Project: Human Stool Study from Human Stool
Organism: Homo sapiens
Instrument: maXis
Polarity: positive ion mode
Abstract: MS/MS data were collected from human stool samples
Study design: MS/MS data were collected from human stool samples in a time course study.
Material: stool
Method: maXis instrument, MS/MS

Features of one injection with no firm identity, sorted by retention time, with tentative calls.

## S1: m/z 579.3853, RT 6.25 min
121.101 8 C9H13+
124.083 7
127.042 10
145.048 16
145.102 7 C11H13+
147.115 12
149.133 9 C11H17+
157.103 7
161.132 36 C12H17+
162.132 9
183.113 7
187.147 8 C14H19+
199.150 7 C15H19+
254.127 8
255.207 30
257.220 9
271.057 26
273.219 100 C19H29O+
274.221 43
310.217 7
338.257 7
349.191 7
366.795 7
417.335 34 C27H45O3+ (C6H10O5 lost)
418.337 15
459.110 9
491.116 7
555.337 7
Assignment: [M+H]+ of C33H54O8; a weak lead is Timosaponin a1, CC1CCC2(OC1)OC1CC3C4CCC5CC(OC6OC(CO)C(O)C(O)C6O)CCC5(C)C4CCC3(C)C1C2C or something close to it. A better scan would help confirm this. Confidence 0.66.
Candidates, with the chance of each: Timosaponin a1, CC1CCC2(OC1)OC1CC3C4CCC5CC(OC6OC(CO)C(O)C(O)C6O)CCC5(C)C4CCC3(C)C1C2C as [M+H]+ 0.18 | Asparagoside B, CC(CCC1(O)OC2CC3C4CCC5CC(O)CCC5(C)C4CCC3(C)C2C1C)COC1OC(CO)C(O)C(O)C1O as [M+H-H2O]+ 0.06 | other 0.76

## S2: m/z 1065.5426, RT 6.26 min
119.085 8 C9H11+
145.050 32 C6H9O4+
145.071 13
155.070 7 C8H11O3+
163.061 37 C6H11O5+
213.106 7
255.208 11
273.218 37
274.219 11
274.247 8
289.090 8 C12H17O8+
325.106 20 C19H17O5+
399.324 6 C27H43O2+
417.154 7 C22H25O8+
417.333 100 C27H45O3+
417.397 12 C25H53O4+
418.338 42
429.293 7
435.272 11 C25H39O6+
445.284 9
579.381 25
580.393 6
607.348 7 C33H51O10+
643.242 7 C26H43O18+
682.137 6
853.897 8
903.481 13 C41H75O21+ (C10H10O2 lost)
1033.505 8
Assignment: Likely Tomatoside A, CC(CCC1(O)OC2CC3C4CCC5CC(OC6OC(CO)C(OC7OC(CO)C(O)C(O)C7OC7OC(CO)C(O)C(O)C7O)C(O)C6O)CCC5(C)C4CCC3(C)C2C1C)COC1OC(CO)C(O)C(O)C1O or a close isomer (C51H86O24, [M+H-H2O]+). Confidence 0.89.

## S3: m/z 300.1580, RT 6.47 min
103.054 11 C8H7+ (C10H15NO3 lost)
105.036 8
112.074 13 C6H10NO+ (C12H12O2 lost)
115.056 9 C9H7+ (C9H15NO3 lost)
115.081 9
119.084 9 C9H11+ (C9H11NO3 lost)
123.041 11
127.981 7
131.049 17 C9H7O+ (C9H15NO2 lost)
131.081 9
137.054 7
138.093 9 C8H12NO+ (C10H10O2 lost)
141.071 43 C11H9+ (C7H13NO3 lost)
142.072 9
149.057 9
151.101 8
152.108 9 C9H14NO+ (C9H8O2 lost)
169.065 100 C12H9O+ (C6H13NO2 lost)
170.069 20
173.061 12 C11H9O2+ (C7H13NO lost)
185.050 9
187.073 22
196.106 8
197.059 13 C13H9O2+ (C5H13NO lost)
215.069 26 C13H11O3+ (C5H11N lost)
216.073 21
248.952 8
300.157 10 C18H22NO3+ precursor
Assignment: [M+H]+ of C18H21NO3; best candidate, uncertain: O=C(C=CC=CC=Cc1ccc(O)c(O)c1)N1CCCCC1. Confidence 0.64.
Candidates for C18H21NO3 [M+H]+, with the chance of each: O=C(C=CC=CC=Cc1ccc(O)c(O)c1)N1CCCCC1 0.64 | other 0.36

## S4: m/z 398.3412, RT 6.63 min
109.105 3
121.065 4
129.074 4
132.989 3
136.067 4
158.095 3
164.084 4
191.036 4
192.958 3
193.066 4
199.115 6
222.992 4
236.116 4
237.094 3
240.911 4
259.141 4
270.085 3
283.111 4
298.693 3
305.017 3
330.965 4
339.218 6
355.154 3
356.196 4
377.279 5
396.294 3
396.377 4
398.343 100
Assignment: Composition C27H44NO+; not identified further. A better scan would help confirm this.

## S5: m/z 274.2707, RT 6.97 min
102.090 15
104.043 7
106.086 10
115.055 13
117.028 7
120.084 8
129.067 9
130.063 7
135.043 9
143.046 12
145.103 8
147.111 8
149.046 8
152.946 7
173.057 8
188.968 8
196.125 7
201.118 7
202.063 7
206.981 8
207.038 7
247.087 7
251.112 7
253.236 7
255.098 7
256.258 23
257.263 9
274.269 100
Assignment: No confident match or formula.

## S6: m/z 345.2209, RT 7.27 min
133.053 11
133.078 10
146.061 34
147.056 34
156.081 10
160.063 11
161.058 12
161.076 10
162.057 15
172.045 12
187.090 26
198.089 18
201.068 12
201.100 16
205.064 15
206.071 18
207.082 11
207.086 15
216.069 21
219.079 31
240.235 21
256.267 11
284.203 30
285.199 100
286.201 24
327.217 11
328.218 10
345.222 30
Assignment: Losses from the precursor: C2H4O2 to 285.199.

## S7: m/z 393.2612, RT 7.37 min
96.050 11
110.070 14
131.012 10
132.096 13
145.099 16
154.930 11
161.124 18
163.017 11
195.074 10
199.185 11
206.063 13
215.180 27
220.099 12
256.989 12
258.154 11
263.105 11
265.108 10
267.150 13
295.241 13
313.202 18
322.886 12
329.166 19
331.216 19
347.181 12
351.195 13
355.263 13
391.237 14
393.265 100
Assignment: Best ion formula, uncertain: C23H37O5+. A better scan would help confirm this. Much of the strong signal is not assigned to this ion.

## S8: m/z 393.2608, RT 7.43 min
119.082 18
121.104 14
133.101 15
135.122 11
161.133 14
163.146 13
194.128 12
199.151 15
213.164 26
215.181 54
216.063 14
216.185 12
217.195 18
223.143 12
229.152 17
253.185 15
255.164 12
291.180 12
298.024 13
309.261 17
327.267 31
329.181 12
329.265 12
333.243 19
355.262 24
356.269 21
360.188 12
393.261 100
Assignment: Best ion formula, uncertain: C23H37O5+. A better scan would help confirm this. Much of the strong signal is not assigned to this ion.

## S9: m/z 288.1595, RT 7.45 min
85.085 4
107.087 4
111.067 4
112.081 7
117.072 9
124.111 4 C8H14N+ (C9H8O3 lost)
135.044 100 C8H7O2+ (C9H15NO lost)
136.048 10
136.078 6
136.933 5
137.096 5 C9H13O+ (C8H9NO2 lost)
138.091 40 C8H12NO+ (C9H10O2 lost)
139.094 7
140.112 5
141.062 5
152.112 6
152.954 4
153.115 7
161.056 9
163.027 4
170.109 4
176.784 5
181.123 6 C11H17O2+ (C6H5NO lost)
194.117 5 C11H16NO2+ (C6H6O lost)
197.136 5
201.122 4
218.086 5
288.158 38 C17H22NO3+ precursor
Assignment: Ion C17H22NO3+, likely [M+H]+ of C17H21NO3; structure open. A better scan would help confirm this. Confidence 0.91.
Candidates for C17H21NO3 [M+H]+, with the chance of each: Piperanine, O=C(C=CCCc1ccc2c(c1)OCO2)N1CCCCC1 0.30 | CC(C)CCNC(=O)C=CC=Cc1ccc2c(c1)OCO2 0.10 | CCC(C)CNC(=O)C=CC=Cc1ccc2c(c1)OCO2 0.07 | 5-(1,3-benzodioxol-5-yl)-N-pentylpenta-2,4-dienamide, CCCCCNC(=O)C=CC=Cc1ccc2c(c1)OCO2 0.06 | CCCN(CC)C(=O)C=CC=Cc1ccc2c(c1)OCO2 0.03 | other 0.44

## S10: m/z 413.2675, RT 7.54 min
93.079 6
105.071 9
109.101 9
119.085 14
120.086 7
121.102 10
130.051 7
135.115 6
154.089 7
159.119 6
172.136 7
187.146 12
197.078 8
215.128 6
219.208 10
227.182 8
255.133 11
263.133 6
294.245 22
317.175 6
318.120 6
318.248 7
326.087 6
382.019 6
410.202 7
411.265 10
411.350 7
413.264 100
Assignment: Best ion formula, uncertain: C24H38NaO4+. A better scan would help confirm this.

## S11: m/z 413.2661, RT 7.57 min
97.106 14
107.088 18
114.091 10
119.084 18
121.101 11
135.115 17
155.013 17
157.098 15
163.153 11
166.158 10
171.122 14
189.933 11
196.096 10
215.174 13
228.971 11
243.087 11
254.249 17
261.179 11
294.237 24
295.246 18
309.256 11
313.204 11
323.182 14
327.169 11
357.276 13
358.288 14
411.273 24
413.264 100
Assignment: Best ion formula, uncertain: C24H38NaO4+. Much of the strong signal is not assigned to this ion.

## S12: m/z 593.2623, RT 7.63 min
123.078 4 C6H12NaO+
262.254 4
289.209 5
308.126 100
309.126 24
310.132 5
310.161 9
326.133 13
327.131 4 C16H20N2NaO4+
336.185 5
451.270 6
Assignment: Composition C34H38N2NaO6+; not identified further. A better scan would help confirm this. Confidence 0.93.

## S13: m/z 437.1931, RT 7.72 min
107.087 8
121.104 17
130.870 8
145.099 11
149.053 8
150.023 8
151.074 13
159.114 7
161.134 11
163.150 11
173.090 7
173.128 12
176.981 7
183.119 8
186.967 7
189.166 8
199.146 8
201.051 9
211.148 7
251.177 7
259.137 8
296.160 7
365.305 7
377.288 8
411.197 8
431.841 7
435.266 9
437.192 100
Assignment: Best ion formula, uncertain: C24H30NaO6+. A better scan would help confirm this.

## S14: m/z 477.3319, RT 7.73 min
124.091 8
136.076 9 C8H10NO+
136.991 8
137.054 7
139.081 8
141.066 100 C6H9N2O2+
142.070 8
165.162 8
170.078 14
171.061 8
175.149 13 C13H19+
215.178 8 C16H23+
243.025 9
246.134 8 C11H20NO5+
255.150 8 C16H19N2O+
275.964 9
288.229 8
321.230 9
331.876 8
333.141 11
342.737 8
371.237 8
378.120 9
399.324 9
417.317 17
425.305 9
475.296 9
477.329 79 C27H45N2O5+ precursor
Assignment: Best ion formula, uncertain: C27H45N2O5+. Confidence 0.57.

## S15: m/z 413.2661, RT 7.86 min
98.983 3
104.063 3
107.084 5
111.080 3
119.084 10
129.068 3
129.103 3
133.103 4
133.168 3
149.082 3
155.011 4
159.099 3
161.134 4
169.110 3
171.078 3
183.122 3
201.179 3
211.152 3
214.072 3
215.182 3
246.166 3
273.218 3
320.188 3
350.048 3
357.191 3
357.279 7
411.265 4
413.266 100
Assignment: By mass alone: 161.134 C12H17+, 129.103 C6H13N2O+.

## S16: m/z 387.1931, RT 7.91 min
145.101 5 C11H13+
147.119 6
159.118 5 C12H15+
173.132 4 C13H17+
175.016 100 C6H8O4P+
176.019 5
177.023 5
185.131 5
193.026 11 C6H10O5P+ (C13H22O lost)
227.044 11
231.075 13
249.089 4 C10H18O5P+ (C9H14O lost)
275.069 15 C11H16O6P+ (C8H16 lost)
309.254 6
313.216 6
317.228 5
331.129 44 C15H24O6P+ (C4H8 lost)
332.133 8
Assignment: Best ion formula, uncertain: C19H32O6P+. Confidence 0.66.
Candidates for C19H31O6P [M+H]+, with the chance of each: CC(C)(C)c1ccc(OP2(=O)OCC(CO)(CO)CO2)c(C(C)(C)C)c1 (in silico) 0.18 | other 0.82

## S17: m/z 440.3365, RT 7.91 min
93.073 5
120.081 5 C8H10N+
121.101 7 C9H13+
136.926 5
142.085 12
143.093 7
145.101 5 C11H13+
147.117 4 C11H15+
162.131 6
180.090 4
225.036 5
266.254 4
280.265 100 C18H34NO+ (C7H12O4 lost)
281.269 25
282.270 14
370.763 5
377.265 5
438.205 4
Assignment: Best ion formula, uncertain: C25H46NO5+. Confidence 0.53.

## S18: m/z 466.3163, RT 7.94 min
126.025 7
133.072 7
134.061 12 C8H8NO+
149.094 11
152.058 7
153.044 8
160.039 30 C9H6NO2+
178.050 41 C9H8NO3+
179.054 10
196.062 73 C9H10NO4+
197.063 21
247.137 8
328.228 7
330.244 20 C21H32NO2+ (C5H12O4 lost)
331.248 8
348.250 29
349.260 7 C18H37O6+ (C8H7N lost)
388.281 9
390.262 10 C23H36NO4+ (C3H8O2 lost)
395.298 9
396.300 9
413.307 9
430.300 29
446.288 8
446.698 7
447.255 7
448.304 100 C26H42NO5+ (H2O lost)
449.310 25
Assignment: Ion C26H44NO6+, likely [M+H]+ of C26H43NO6; structure open. Confidence 0.88.

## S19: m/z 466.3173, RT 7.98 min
133.051 9
134.061 17 C8H8NO+
153.044 10
157.099 10
159.117 9 C12H15+
160.041 27
166.052 10
174.109 9
178.049 64 C9H8NO3+
183.113 12
196.060 93 C9H10NO4+
196.095 9
197.064 9
220.063 15
247.119 9 C11H19O6+
323.715 9
325.155 9
328.227 10
330.243 23 C21H32NO2+ (C5H12O4 lost)
348.254 13 C21H34NO3+ (C5H10O3 lost)
373.267 9
390.259 12
430.299 21 C26H40NO4+ (2 H2O lost)
431.291 14
443.197 10
448.306 100 C26H42NO5+ (H2O lost)
449.306 25
450.302 9
Assignment: Ion C26H44NO6+, likely [M+H]+ of C26H43NO6; structure open. Confidence 0.85.
